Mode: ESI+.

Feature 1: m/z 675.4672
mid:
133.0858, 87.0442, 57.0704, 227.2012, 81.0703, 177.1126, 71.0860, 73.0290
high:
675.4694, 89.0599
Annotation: Candidate ion formulas, none certain: C36H67O11+, score 0.79. Top candidate: [M+H]+ of C36H66O11. Under C36H67O11+: assigned ions: 227.2012 C14H27O2+, 89.0599 C4H9O2+, 87.0442 C4H7O2+, 81.0703 C6H9+, 73.0290 C3H5O2+, 71.0860 C5H11+, 57.0704 C4H9+. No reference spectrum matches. Elutes at 7.0 min.

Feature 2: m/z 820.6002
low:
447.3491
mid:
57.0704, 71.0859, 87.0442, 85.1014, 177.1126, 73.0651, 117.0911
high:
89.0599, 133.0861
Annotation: C40H86NO15+; most likely C40H82O15 as [M+NH4]+. No structure assigned. (p = 0.88). Elutes at 7.0 min.
Peak formulas, by exact mass: m/z 57.0704 C4H9+ | m/z 71.0859 C5H11+ | m/z 73.0651 C4H9O+ | m/z 85.1014 C6H13+ | m/z 87.0442 C4H7O2+ | m/z 89.0599 C4H9O2+ | m/z 117.0911 C6H13O2+ | m/z 447.3491 C28H47O4+
Structure candidates for C40H82O15 [M+NH4]+, most likely first: CCCCCCCCCCCCOCCOCCOCCOCCOCCOCCOCCOCCOCCOCCOCCOCCOCCOCCO 0.42 | other 0.58

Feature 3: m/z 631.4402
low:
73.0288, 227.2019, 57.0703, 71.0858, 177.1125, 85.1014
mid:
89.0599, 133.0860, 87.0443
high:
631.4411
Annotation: C32H64NaO10+; most likely C32H64O10 as [M+Na]+. No structure assigned. Another ion of the same compound would help confirm this. (p = 0.87). Elutes at 7.0 min.
Peak formulas, by exact mass: m/z 57.0703 C4H9+ | m/z 71.0858 C5H11+ | m/z 73.0288 C3H5O2+ | m/z 85.1014 C6H13+ | m/z 87.0443 C4H7O2+ | m/z 89.0599 C4H9O2+ | m/z 631.4411 C32H64NaO10+ precursor

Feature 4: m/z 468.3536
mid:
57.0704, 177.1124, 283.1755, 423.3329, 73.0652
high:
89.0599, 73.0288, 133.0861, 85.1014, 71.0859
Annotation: C23H50NO8+; most likely C23H46O8 as [M+NH4]+. No structure assigned. (p = 0.82). Elutes at 7.0 min.
Peak formulas, by exact mass: m/z 57.0704 C4H9+ | m/z 71.0859 C5H11+ | m/z 73.0288 C3H5O2+ | m/z 73.0652 C4H9O+ | m/z 85.1014 C6H13+ | m/z 89.0599 C4H9O2+ | m/z 283.1755 C12H27O7+ | m/z 423.3329 C22H47O7+ (loss of CH3NO)
Structure candidates for C23H46O8 [M+NH4]+, most likely first: CCCCCCCCCCOCCOCCOCCOCCOCCOCCOC=O (in silico) 0.19 | other 0.81

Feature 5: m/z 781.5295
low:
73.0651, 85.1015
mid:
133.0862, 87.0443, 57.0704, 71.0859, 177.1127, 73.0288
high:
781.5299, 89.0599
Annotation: C38H78NaO14+; most likely C38H78O14 as [M+Na]+. No structure assigned. Likely class: Organooxygen compounds. Another ion of the same compound would help confirm this. (p = 0.85). Elutes at 7.0 min.
Peak formulas, by exact mass: m/z 57.0704 C4H9+ | m/z 71.0859 C5H11+ | m/z 73.0288 C3H5O2+ | m/z 73.0651 C4H9O+ | m/z 85.1015 C6H13+ | m/z 87.0443 C4H7O2+ | m/z 89.0599 C4H9O2+ | m/z 781.5299 C38H78NaO14+ precursor

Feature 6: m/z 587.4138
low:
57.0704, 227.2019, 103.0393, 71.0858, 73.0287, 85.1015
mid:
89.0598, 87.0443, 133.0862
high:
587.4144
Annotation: Small ions: 103.0393 C4H7O3+, 89.0598 C4H9O2+, 87.0443 C4H7O2+, 85.1015 C6H13+, 73.0287 C3H5O2+, 71.0858 C5H11+, 57.0704 C4H9+. Possible markers: 89.0598 (polyethylene glycol unit). Candidate ion formulas, none certain: C32H59O9+, score 0.28. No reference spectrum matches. Elutes at 7.0 min.

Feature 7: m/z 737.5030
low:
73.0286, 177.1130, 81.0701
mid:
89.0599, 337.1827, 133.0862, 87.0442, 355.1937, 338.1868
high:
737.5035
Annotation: C36H74NaO13+; most likely C36H74O13 as [M+Na]+. No structure assigned. Likely class: Organooxygen compounds. Another ion of the same compound would help confirm this. (p = 0.90). Elutes at 7.0 min.
Peak formulas, by exact mass: m/z 73.0286 C3H5O2+ | m/z 81.0701 C6H9+ | m/z 87.0442 C4H7O2+ | m/z 89.0599 C4H9O2+ | m/z 737.5035 C36H74NaO13+ precursor

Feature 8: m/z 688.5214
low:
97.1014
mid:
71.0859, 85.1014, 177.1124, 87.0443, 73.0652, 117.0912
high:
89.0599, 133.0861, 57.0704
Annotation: Tentatively CCCCCCCCCCCCOCCOCCOCCOCCOCCOCCOCCOCCOCCOCCOCCO or a related isomer (C34H70O12, [M+NH4]+). Likely class: Organooxygen compounds. (p = 0.57). Elutes at 7.0 min.
Peak formulas, by exact mass: m/z 57.0704 C4H9+ | m/z 71.0859 C5H11+ | m/z 73.0652 C4H9O+ | m/z 85.1014 C6H13+ | m/z 87.0443 C4H7O2+ | m/z 89.0599 C4H9O2+ | m/z 117.0912 C6H13O2+
Structure candidates for C34H70O12 [M+NH4]+, most likely first: CCCCCCCCCCCCOCCOCCOCCOCCOCCOCCOCCOCCOCCOCCOCCO 0.57 | other 0.43

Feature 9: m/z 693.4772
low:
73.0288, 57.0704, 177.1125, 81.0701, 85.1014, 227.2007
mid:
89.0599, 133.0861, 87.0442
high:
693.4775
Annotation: C34H70NaO12+; most likely C34H70O12 as [M+Na]+. No structure assigned. Likely class: Organooxygen compounds. Another ion of the same compound would help confirm this. (p = 0.86). Elutes at 7.0 min.
Peak formulas, by exact mass: m/z 57.0704 C4H9+ | m/z 73.0288 C3H5O2+ | m/z 81.0701 C6H9+ | m/z 85.1014 C6H13+ | m/z 87.0442 C4H7O2+ | m/z 89.0599 C4H9O2+ | m/z 227.2007 C14H27O2+ | m/z 693.4775 C34H70NaO12+ precursor

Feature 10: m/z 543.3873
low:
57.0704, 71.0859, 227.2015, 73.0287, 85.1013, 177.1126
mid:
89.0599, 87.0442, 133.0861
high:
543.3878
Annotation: Small ions: 89.0599 C4H9O2+, 87.0442 C4H7O2+, 85.1013 C6H13+, 73.0287 C3H5O2+, 71.0859 C5H11+, 57.0704 C4H9+. Possible markers: 89.0599 (polyethylene glycol unit). Candidate ion formulas, none certain: C30H55O8+, score 0.32. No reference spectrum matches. Elutes at 7.0 min.

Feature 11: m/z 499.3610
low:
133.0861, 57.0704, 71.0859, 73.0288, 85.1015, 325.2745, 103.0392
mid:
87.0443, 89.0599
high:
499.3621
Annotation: Small ions: 103.0392 C4H7O3+, 89.0599 C4H9O2+, 87.0443 C4H7O2+, 85.1015 C6H13+, 73.0288 C3H5O2+, 71.0859 C5H11+, 57.0704 C4H9+. Possible markers: 89.0599 (polyethylene glycol unit). Candidate ion formulas, none certain: C28H51O7+, score 0.21. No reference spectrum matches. Elutes at 7.0 min.

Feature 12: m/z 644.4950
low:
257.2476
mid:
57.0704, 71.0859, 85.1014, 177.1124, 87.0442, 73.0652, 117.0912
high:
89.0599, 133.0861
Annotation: Tentatively CCCCCCCCCCCCOCCOCCOCCOCCOCCOCCOCCOCCOCCOCCO or a related isomer (C32H66O11, [M+NH4]+). Likely class: Organooxygen compounds. (p = 0.54). Elutes at 7.0 min.
Peak formulas, by exact mass: m/z 57.0704 C4H9+ | m/z 71.0859 C5H11+ | m/z 73.0652 C4H9O+ | m/z 85.1014 C6H13+ | m/z 87.0442 C4H7O2+ | m/z 89.0599 C4H9O2+ | m/z 117.0912 C6H13O2+
Structure candidates for C32H66O11 [M+NH4]+, most likely first: CCCCCCCCCCCCOCCOCCOCCOCCOCCOCCOCCOCCOCCOCCO 0.54 | other 0.46

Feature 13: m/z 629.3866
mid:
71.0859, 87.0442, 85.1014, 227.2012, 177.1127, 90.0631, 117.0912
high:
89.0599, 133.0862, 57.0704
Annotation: Small ions: 117.0912 C6H13O2+, 89.0599 C4H9O2+, 87.0442 C4H7O2+, 85.1014 C6H13+, 71.0859 C5H11+, 57.0704 C4H9+. Possible markers: 89.0599 (polyethylene glycol unit). Candidate ion formulas, none certain: C31H58NaO11+, score 0.27. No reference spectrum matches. Elutes at 7.0 min.

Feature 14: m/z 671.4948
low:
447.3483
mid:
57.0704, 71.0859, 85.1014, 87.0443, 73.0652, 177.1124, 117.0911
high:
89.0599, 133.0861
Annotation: Tentatively CCCCCCCCCCCCOCCOCCOCCOCCOCCOCCOCCOCCOCCOCCOCCO or a related isomer (C34H70O12, [M+H]+). Likely class: Organooxygen compounds. (p = 0.52). Elutes at 7.0 min.
Peak formulas, by exact mass: m/z 57.0704 C4H9+ | m/z 71.0859 C5H11+ | m/z 73.0652 C4H9O+ | m/z 85.1014 C6H13+ | m/z 87.0443 C4H7O2+ | m/z 89.0599 C4H9O2+ | m/z 117.0911 C6H13O2+
Structure candidates for C34H70O12 [M+H]+, most likely first: CCCCCCCCCCCCOCCOCCOCCOCCOCCOCCOCCOCCOCCOCCOCCO 0.52 | other 0.48

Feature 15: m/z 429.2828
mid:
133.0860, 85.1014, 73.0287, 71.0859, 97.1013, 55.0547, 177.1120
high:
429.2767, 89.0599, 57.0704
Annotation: C21H42NaO7+; most likely C21H42O7 as [M+Na]+. No structure assigned. Likely class: Carboxylic acids and derivatives. Another ion of the same compound would help confirm this. (p = 0.75). Elutes at 7.0 min.
Peak formulas, by exact mass: m/z 55.0547 C4H7+ | m/z 57.0704 C4H9+ | m/z 71.0859 C5H11+ | m/z 73.0287 C3H5O2+ | m/z 85.1014 C6H13+ | m/z 89.0599 C4H9O2+ | m/z 97.1013 C7H13+

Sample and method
Sample origin: Homo sapiens
Acquired on: Q Exactive
This injection: extract: 100% water; swab type: S1; method: C18 RP-UHPLC Q Exactive positive; material: feces
Dataset: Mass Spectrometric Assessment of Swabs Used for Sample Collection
